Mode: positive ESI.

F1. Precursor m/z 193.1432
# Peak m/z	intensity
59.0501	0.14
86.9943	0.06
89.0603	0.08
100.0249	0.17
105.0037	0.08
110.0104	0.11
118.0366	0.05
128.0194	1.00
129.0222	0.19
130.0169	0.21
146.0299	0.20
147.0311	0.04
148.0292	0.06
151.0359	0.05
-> Ion formula probably C12H18NO+. The selected precursor is its M+1 isotope peak. RT = 3.8 min

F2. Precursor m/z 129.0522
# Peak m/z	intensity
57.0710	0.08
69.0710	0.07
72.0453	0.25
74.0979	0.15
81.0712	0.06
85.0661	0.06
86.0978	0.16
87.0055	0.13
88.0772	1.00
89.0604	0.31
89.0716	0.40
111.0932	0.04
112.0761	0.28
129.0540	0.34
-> Mass differences fit C3H6 to 87.0055. Low-mass fragments fit 89.0604 C4H9O2+, 72.0453 C3H6NO+, 57.0710 C4H9+. Commonly read as 89.0604 (polyethylene glycol unit), though other structures fit. Formula: undetermined. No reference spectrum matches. RT = 3.9 min

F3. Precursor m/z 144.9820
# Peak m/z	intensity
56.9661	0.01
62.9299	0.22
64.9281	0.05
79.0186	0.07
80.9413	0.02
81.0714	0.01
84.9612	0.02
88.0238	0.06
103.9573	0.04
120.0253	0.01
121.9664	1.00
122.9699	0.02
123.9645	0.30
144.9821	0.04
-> Likely inorganic or metal-containing ion. Confidence 0.80. RT = 3.8 min

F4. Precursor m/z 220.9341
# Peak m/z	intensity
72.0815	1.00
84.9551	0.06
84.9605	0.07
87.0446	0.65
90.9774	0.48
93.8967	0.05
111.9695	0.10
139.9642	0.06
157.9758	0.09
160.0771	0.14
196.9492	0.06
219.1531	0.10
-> Formula: undetermined. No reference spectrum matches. RT = 3.9 min

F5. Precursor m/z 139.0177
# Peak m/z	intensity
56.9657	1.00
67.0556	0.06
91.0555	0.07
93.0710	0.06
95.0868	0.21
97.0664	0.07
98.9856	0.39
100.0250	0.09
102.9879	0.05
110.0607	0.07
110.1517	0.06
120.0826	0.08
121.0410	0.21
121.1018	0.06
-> Reads as calcium adduct ion (CaC4H7N2O+). A better scan would help confirm this. Confidence 0.90. RT = 3.8 min

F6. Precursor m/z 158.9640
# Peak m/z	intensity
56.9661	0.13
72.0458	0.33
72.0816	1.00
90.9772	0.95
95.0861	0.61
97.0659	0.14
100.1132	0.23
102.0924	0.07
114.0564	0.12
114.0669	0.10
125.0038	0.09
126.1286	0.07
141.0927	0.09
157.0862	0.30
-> Formula: undetermined. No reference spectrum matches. RT = 3.9 min

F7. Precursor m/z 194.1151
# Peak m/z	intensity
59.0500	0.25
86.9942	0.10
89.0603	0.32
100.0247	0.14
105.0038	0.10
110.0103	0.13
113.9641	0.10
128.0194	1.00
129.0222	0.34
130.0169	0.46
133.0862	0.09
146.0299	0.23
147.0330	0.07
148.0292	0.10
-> Ion formula probably C11H16NO2+. Some main peaks are unassigned, so the spectrum may be mixed. RT = 3.8 min

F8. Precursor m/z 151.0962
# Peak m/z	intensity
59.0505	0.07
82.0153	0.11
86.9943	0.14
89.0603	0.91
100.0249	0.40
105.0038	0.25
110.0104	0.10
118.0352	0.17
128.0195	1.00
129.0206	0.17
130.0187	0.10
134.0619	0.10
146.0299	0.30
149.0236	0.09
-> Ion formula C6H15O4+; adduct and structure open. Some main peaks are unassigned, so the spectrum may be mixed. RT = 3.9 min

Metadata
Organism listed for the study: Law enforcement seizures, Powder
Study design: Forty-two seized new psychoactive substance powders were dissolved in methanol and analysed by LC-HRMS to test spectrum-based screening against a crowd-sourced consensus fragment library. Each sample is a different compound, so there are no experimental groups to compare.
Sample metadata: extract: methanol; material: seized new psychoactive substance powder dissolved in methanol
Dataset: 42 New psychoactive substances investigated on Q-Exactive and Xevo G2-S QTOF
